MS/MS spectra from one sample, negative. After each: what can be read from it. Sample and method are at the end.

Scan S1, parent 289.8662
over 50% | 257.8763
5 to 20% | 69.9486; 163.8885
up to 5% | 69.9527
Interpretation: Reads as inorganic or metal-containing ion. This scan alone may not settle the call. Retention 1842 s. Collision energy 21.5.

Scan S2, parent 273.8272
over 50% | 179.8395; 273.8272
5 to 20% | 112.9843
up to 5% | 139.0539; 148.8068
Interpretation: Reads as inorganic or metal-containing ion. Retention 1842 s. Collision energy 21.5.

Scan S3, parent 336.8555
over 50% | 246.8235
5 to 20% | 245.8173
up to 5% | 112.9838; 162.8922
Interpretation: Reads as inorganic or metal-containing ion. Retention 1842 s. Collision energy 21.5.

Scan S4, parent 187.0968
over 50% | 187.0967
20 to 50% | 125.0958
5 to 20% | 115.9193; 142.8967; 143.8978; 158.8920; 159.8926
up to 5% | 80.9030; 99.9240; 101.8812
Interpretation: Reads as inorganic or metal-containing ion. This scan alone may not settle the call. Retention 1842 s. Collision energy 21.5.

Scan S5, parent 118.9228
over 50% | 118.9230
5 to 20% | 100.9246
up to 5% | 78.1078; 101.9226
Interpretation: Reads as inorganic or metal-containing ion. This scan alone may not settle the call. The spectrum may be mixed. Retention 1842 s. Collision energy 21.5.

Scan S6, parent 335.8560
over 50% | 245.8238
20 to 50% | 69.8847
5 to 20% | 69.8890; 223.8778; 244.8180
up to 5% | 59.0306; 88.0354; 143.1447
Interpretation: Reads as inorganic or metal-containing ion. Retention 1842 s. Collision energy 21.5.

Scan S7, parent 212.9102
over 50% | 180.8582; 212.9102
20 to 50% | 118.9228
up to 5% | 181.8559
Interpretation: Reads as inorganic or metal-containing ion. Retention 1843 s. Collision energy 21.5.

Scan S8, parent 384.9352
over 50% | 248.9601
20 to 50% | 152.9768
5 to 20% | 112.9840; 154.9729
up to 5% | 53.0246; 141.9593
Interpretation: Reads as inorganic or metal-containing ion. Retention 1843 s. Collision energy 21.5.

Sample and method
Sample origin: Solanum lycopersicum
Acquired on: Thermo Q Exactive Plus Orbitrap
Extract: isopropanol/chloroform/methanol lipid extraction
Method: C30 reversed phase, negative mode
Strain: Moneymaker
Treatment: hypoxia (48 h waterlogging)
Material: roots
Dataset: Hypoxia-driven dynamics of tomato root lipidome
